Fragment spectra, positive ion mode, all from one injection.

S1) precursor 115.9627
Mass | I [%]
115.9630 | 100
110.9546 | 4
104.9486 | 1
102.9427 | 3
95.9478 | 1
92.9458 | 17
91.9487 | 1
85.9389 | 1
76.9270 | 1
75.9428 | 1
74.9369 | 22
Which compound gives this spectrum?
Reads as inorganic or metal-containing ion. A better scan would help confirm this. Retention 880 s.

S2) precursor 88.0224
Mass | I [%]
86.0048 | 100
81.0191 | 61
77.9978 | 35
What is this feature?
Ion formula C3H6NS+; adduct and structure open. A better scan would help confirm this. Retention 883 s.

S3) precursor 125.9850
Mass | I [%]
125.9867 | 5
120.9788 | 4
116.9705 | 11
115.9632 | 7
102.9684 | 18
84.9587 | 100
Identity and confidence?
Reads as inorganic or metal-containing ion. Retention 882 s.

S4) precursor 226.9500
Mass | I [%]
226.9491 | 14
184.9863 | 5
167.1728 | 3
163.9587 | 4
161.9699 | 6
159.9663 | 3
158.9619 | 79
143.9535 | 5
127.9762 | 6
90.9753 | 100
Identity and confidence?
Reads as salt cluster ion (C3H3O6Na4+). A better scan would help confirm this. Retention 876 s.

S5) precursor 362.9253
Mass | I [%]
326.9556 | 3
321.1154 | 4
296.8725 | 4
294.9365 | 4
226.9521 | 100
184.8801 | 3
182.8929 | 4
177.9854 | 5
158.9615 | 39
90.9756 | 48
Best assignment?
Reads as inorganic or metal-containing ion. Retention 873 s.

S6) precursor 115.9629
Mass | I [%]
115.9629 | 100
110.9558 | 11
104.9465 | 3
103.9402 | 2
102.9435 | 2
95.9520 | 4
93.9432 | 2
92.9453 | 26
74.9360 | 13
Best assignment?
Reads as inorganic or metal-containing ion. Retention 878 s.

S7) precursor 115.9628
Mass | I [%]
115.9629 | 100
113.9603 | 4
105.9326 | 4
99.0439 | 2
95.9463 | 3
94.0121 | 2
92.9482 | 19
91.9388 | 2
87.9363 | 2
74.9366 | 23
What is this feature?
Reads as inorganic or metal-containing ion. Retention 882 s.

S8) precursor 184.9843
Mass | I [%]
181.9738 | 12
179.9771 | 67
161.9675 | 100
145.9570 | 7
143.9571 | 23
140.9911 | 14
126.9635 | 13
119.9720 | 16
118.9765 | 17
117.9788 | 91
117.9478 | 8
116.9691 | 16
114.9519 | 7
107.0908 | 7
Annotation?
Reads as inorganic or metal-containing ion. Retention 878 s.

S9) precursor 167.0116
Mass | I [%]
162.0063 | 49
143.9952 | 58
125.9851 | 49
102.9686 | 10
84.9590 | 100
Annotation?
Reads as inorganic or metal-containing ion. Retention 884 s.

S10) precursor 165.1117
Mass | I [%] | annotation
165.1111 | 100 | C8H13N4+ (precursor)
151.0247 | 7 | 
148.0844 | 29 | C8H10N3+ loss of NH3
147.0884 | 5 | 
145.9550 | 4 | 
126.0882 | 6 | 
125.0806 | 19 | C5H9N4+ loss of C3H4
124.0860 | 17 | C6H10N3+ loss of C2H3N
123.0899 | 12 | C7H11N2+ loss of CH2N2
122.0684 | 5 | 
83.0577 | 19 | 
Best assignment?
Ion formula probably C8H13N4+. Retention 877 s.

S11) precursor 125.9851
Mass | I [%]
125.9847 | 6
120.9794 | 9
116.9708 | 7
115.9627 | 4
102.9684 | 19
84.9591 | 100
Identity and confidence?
Reads as calcium adduct ion (CaC3H4NO2+). Retention 884 s.

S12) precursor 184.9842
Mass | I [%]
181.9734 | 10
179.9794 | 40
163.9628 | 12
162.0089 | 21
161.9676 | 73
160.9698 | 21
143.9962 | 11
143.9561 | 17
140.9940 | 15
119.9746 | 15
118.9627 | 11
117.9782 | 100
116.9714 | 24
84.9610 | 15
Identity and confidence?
Reads as inorganic or metal-containing ion. Retention 883 s.

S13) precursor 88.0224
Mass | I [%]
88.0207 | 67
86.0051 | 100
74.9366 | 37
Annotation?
Ion formula probably C3H6NS+. A better scan would help confirm this. Retention 882 s.

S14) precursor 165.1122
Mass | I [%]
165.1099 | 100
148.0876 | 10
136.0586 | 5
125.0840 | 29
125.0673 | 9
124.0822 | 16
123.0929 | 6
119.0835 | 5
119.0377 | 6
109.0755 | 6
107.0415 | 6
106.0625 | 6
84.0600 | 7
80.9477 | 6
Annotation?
Fragments with one fitting formula: 109.0755 C6H9N2+. Retention 873 s.

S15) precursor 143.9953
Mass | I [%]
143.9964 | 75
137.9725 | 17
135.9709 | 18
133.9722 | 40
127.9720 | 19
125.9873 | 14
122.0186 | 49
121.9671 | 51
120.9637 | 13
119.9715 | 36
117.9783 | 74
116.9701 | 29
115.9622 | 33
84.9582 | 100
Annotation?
Reads as inorganic or metal-containing ion. Retention 882 s.

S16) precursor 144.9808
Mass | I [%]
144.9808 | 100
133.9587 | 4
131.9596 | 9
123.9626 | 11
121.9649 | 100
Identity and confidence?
Reads as inorganic or metal-containing ion. Retention 873 s.

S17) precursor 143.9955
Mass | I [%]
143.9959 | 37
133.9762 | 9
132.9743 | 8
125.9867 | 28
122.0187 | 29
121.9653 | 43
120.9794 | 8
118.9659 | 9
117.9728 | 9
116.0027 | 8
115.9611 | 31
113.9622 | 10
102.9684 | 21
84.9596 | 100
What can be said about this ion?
Reads as inorganic or metal-containing ion. Retention 883 s.

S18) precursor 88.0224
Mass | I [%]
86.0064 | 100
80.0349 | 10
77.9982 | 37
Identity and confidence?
Ion formula C3H6NS+; adduct and structure open. A better scan would help confirm this. Retention 884 s.

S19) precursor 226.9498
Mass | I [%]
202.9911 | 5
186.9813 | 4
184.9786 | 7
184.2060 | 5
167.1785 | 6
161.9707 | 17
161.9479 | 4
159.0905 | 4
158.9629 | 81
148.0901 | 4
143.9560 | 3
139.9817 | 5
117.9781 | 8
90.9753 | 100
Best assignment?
Reads as inorganic or metal-containing ion. Retention 875 s.

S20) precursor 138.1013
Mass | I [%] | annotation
138.1015 | 100 | C7H12N3+ (precursor)
121.0724 | 2 | 
120.0798 | 1 | 
120.0618 | 2 | 
120.0417 | 4 | 
98.0715 | 2 | C4H8N3+ loss of C3H4
96.0787 | 5 | C6H10N+ loss of CH2N2
80.0500 | 2 | C5H6N+ loss of C2H6N2
Annotation?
Likely formula C7H11N3 ([M+H]+, ion C7H12N3+). A better scan would help confirm this. Retention 876 s.
Structure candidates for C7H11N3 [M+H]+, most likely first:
2,4,6-triaminotoluene, Cc1c(N)cc(N)cc1N (34%)
6-[(E)-prop-1-enyl]-1,4-dihydropyrimidin-2-amine, CC=CC1=CCN=C(N)N1 (15%)
5-amino-2-ethenylpenta-2,4-dienimidamide, C=CC(=CC=CN)C(=N)N (8%)
not listed (43%)

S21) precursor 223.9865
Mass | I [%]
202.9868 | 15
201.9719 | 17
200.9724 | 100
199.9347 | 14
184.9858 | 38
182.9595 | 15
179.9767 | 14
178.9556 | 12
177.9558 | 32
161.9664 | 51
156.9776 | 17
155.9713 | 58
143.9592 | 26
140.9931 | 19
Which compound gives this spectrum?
Reads as inorganic or metal-containing ion. Retention 878 s.

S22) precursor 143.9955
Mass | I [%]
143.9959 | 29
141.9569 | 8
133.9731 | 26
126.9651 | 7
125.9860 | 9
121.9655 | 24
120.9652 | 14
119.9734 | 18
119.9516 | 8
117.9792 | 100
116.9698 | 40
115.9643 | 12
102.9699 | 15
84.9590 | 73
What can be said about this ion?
Reads as inorganic or metal-containing ion. Retention 881 s.

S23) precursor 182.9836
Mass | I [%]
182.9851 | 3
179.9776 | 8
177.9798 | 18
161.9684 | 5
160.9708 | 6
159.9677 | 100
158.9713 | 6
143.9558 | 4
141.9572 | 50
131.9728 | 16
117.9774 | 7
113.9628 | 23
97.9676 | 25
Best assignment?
Reads as inorganic or metal-containing ion. Retention 884 s.

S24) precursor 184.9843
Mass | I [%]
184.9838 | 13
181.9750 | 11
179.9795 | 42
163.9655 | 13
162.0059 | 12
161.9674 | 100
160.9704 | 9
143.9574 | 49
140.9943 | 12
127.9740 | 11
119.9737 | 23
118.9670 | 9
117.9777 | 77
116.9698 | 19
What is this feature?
Reads as inorganic or metal-containing ion. Retention 881 s.

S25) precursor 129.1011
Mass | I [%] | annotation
129.1004 | 100 | C6H13N2O+ (precursor)
120.0337 | 14 | 
118.9619 | 4 | 
85.0375 | 20 | C3H5N2O+ loss of C3H8
What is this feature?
Likely formula C6H12N2O ([M+H]+, ion C6H13N2O+). A better scan would help confirm this. Retention 875 s.

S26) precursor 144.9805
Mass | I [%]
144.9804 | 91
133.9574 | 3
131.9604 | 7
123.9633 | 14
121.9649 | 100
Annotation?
Reads as inorganic or metal-containing ion. Retention 871 s.

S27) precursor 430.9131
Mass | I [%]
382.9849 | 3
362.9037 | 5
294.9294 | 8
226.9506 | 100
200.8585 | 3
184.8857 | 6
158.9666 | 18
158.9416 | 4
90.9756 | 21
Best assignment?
Reads as inorganic or metal-containing ion. Retention 874 s.

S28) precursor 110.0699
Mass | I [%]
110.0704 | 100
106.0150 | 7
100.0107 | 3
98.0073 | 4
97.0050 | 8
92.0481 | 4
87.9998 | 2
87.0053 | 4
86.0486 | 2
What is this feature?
Likely formula C5H7N3 ([M+H]+, ion C5H8N3+). Retention 874 s.

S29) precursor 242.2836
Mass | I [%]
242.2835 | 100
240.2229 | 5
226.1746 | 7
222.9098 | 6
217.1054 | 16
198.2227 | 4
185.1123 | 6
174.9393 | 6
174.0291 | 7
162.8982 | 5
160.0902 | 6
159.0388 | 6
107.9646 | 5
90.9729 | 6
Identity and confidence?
Ion formula probably C16H36N+. A better scan would help confirm this. Retention 874 s.

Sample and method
Organism or sample type: Citrus sinensis
Acquired on: maXis 4G
Preparation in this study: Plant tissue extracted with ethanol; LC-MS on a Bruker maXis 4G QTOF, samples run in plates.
Sample metadata: hlb disease rating: 3; material: Roots; genotype: rootstock: Cleopatra Mandarin; strain: Temple
Data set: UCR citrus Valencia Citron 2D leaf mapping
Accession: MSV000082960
